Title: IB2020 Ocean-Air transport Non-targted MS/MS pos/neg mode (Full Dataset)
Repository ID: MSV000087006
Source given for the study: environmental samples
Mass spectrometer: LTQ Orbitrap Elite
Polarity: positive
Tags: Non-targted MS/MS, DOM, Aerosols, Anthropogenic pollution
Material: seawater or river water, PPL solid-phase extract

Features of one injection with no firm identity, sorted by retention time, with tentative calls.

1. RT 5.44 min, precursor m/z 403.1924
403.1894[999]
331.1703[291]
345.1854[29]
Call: Likely formula C17H32O9 ([M+Na]+, ion C17H32NaO9+). Class: Carboxylic acids and derivatives. Estimated probability 0.82.
Possible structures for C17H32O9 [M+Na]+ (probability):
C=CCOCCOCCOCCOCCOCCOCCOCC(=O)O: 0.21
C=COCCOCCOCCOCCOCCOCCOCCC(=O)O: 0.13
C=CC(=O)OCCOCCOCCOCCOCCOCCOCCO: 0.04
not listed: 0.62

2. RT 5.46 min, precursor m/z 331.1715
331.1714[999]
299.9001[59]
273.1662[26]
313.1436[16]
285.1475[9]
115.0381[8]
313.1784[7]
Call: Ion formula C14H28NaO7+; adduct and structure open. This ion alone may not settle the call.

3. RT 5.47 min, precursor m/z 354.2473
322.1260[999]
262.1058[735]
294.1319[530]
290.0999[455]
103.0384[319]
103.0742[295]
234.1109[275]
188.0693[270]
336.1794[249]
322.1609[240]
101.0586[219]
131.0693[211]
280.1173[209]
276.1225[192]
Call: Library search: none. No confident formula. Fragments with one fitting formula: 103.0742 C5H11O2+, 103.0384 C4H7O3+, 101.0586 C5H9O2+.

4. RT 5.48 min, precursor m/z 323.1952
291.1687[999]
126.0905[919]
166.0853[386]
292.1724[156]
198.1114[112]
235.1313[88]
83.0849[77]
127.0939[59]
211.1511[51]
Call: Likely formula C17H26N2O4 ([M+H]+, ion C17H27N2O4+). Estimated probability 0.74.

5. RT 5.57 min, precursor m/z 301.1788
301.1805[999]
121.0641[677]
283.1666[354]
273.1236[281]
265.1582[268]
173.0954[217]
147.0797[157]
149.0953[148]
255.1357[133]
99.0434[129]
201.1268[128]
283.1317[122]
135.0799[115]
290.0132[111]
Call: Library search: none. No confident formula. Neutral losses: H2O to 283.1666, C2H6O to 255.1357. Fragments with one fitting formula: 149.0953 C10H13O+, 121.0641 C8H9O+, 99.0434 C5H7O2+.

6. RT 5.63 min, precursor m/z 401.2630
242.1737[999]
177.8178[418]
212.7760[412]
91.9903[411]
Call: Ion formula C20H37N2O6+; adduct and structure open. This scan alone may not settle the call.

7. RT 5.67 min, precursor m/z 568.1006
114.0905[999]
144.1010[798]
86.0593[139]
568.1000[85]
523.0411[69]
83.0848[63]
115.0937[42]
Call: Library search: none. No confident formula. Fragments with one fitting formula: 144.1010 C7H14NO2+, 114.0905 C6H12NO+, 86.0593 C4H8NO+.

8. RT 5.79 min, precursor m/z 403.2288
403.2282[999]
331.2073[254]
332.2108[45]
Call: Likely formula C18H36O8 ([M+Na]+, ion C18H36NaO8+). Estimated probability 0.85.
Possible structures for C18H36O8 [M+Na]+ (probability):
CC(O)COC(C)COC(C)COC(C)COC(C)COCCC(=O)O: 0.30
CCC(C)COCCOCCOCCOCCOCCOCCC(=O)O: 0.12
CC(O)COC(C)COC(C)COC(C)COC(C)COC(C)C(=O)O (in silico): 0.03
not listed: 0.55

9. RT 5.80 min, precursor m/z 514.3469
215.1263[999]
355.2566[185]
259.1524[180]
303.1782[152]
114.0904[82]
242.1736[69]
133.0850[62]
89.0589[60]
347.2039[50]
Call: Tentatively COC(=O)CCCCCNC(=O)CCCCCNC(=O)CCCCCNC(=O)CCCCC(=O)OC (C26H47N3O7, [M+H]+). Class: Fatty Acyls. Estimated probability 0.53.
Possible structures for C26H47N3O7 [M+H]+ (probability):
COC(=O)CCCCCNC(=O)CCCCCNC(=O)CCCCCNC(=O)CCCCC(=O)OC: 0.53
not listed: 0.47

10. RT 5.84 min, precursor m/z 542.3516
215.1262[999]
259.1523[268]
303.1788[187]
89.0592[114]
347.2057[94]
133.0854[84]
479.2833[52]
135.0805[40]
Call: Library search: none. No confident formula. Fragments with one fitting formula: 133.0854 C6H13O3+, 89.0592 C4H9O2+.

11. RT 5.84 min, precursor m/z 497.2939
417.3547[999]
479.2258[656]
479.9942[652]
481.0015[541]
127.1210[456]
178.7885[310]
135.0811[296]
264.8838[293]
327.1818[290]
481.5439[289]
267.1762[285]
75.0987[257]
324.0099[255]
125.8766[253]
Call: Best ion formula, uncertain: C23H45O11+. This scan alone may not settle the call.

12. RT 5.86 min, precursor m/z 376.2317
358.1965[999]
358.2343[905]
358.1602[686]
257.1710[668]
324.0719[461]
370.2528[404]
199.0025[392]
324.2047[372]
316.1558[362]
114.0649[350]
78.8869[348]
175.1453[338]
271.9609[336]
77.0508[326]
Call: Ion formula C18H34NO7+; adduct and structure open. This scan alone may not settle the call.

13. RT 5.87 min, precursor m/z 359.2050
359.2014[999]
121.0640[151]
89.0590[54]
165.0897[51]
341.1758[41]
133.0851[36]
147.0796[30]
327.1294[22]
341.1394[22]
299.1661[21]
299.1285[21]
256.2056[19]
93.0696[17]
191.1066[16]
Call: Likely formula C18H30O7 ([M+H]+, ion C18H31O7+). This ion alone may not settle the call. Estimated probability 0.87.

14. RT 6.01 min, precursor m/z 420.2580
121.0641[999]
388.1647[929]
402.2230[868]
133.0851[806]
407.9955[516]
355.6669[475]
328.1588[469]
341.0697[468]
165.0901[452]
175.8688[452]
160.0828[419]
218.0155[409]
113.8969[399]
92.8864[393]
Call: Ion formula C20H38NO8+; adduct and structure open. This scan alone may not settle the call.

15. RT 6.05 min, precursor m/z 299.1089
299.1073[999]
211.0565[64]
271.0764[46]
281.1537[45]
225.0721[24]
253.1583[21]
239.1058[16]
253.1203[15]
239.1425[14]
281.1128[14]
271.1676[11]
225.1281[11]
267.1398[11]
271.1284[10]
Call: Best ion formula, uncertain: C12H20NaO7+. This scan alone may not settle the call.

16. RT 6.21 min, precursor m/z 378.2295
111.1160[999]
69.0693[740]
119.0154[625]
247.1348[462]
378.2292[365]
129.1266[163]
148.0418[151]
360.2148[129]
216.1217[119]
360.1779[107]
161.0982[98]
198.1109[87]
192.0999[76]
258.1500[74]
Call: Best ion formula, uncertain: C18H36NO5S+. Estimated probability 0.53.

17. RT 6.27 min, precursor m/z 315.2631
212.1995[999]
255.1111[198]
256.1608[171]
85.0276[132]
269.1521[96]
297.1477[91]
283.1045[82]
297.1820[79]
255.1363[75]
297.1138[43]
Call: Best ion formula, uncertain: C17H35N2O3+. Estimated probability 0.81.

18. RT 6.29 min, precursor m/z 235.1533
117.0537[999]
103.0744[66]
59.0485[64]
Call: Tentatively methyl 2-[2-(2-butoxyethoxy)ethoxy]acetate, CCCCOCCOCCOCC(=O)OC or a related isomer (C11H22O5, [M+H]+). Estimated probability 0.51.
Possible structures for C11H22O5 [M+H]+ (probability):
methyl 2-[2-(2-butoxyethoxy)ethoxy]acetate, CCCCOCCOCCOCC(=O)OC: 0.38
not listed: 0.62

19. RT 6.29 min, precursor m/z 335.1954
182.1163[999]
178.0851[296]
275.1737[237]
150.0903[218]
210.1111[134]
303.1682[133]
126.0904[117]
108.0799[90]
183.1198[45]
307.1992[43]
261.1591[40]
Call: Likely formula C18H26N2O4 ([M+H]+, ion C18H27N2O4+). Estimated probability 0.85.

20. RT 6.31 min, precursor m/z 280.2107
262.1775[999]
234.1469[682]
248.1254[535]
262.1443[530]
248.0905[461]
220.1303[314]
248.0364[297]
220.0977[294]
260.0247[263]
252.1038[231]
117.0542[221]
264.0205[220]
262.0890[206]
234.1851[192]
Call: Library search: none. No confident formula.

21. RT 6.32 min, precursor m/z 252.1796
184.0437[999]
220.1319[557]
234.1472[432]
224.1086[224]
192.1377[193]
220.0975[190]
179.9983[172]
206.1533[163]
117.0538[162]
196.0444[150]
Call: Ion formula C11H26NO5+; adduct and structure open. This ion alone may not settle the call.

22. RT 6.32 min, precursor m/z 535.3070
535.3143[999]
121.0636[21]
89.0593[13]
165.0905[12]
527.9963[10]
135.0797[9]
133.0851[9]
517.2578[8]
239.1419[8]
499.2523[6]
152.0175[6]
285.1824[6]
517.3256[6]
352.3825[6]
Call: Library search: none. No confident formula. Fragments with one fitting formula: 135.0797 C9H11O+, 121.0636 C8H9O+, 89.0593 C4H9O2+.

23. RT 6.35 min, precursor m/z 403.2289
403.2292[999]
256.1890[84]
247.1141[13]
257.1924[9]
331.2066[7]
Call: Best ion formula, uncertain: C18H36NaO8+. This scan alone may not settle the call.

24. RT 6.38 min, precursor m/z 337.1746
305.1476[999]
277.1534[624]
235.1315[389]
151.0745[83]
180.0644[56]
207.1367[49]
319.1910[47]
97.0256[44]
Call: Best ion formula, uncertain: C17H25N2O5+. This scan alone may not settle the call. Estimated probability 0.76.

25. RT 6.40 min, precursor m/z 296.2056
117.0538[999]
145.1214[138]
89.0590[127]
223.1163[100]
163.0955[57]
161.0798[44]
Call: Tentatively methyl 2-[2-[2-(2-butoxyethoxy)ethoxy]ethoxy]acetate, CCCCOCCOCCOCCOCC(=O)OC (C13H26O6, [M+NH4]+). Estimated probability 0.66.
Possible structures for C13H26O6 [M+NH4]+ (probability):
methyl 2-[2-[2-(2-butoxyethoxy)ethoxy]ethoxy]acetate, CCCCOCCOCCOCCOCC(=O)OC: 0.66
not listed: 0.34

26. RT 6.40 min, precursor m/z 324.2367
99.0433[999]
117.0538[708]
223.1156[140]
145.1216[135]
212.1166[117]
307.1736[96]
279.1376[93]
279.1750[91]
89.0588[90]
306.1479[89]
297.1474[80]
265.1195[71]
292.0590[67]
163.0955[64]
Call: Best ion formula, uncertain: C15H34NO6+. Estimated probability 0.51.

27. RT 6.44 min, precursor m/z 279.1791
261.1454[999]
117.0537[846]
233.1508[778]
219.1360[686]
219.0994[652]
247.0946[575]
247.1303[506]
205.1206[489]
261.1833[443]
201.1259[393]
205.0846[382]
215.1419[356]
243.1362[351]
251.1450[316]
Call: Ion formula C13H27O6+; adduct and structure open. This scan alone may not settle the call.

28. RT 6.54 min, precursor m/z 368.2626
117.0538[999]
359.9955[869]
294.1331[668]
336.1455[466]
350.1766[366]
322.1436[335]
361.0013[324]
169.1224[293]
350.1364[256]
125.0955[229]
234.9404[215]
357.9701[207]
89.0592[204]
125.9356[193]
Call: Ion formula C17H38NO7+; adduct and structure open. This scan alone may not settle the call.

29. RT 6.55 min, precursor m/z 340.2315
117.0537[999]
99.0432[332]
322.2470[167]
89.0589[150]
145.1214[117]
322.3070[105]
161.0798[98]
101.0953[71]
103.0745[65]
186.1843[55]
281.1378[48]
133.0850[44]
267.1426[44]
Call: [M+NH4]+ of C15H30O7, probably CCCCOCCOCCOCCOCCOCC(=O)OC. Estimated probability 0.70.
Possible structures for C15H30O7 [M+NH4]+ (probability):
CCCCOCCOCCOCCOCCOCC(=O)OC: 0.70
not listed: 0.30
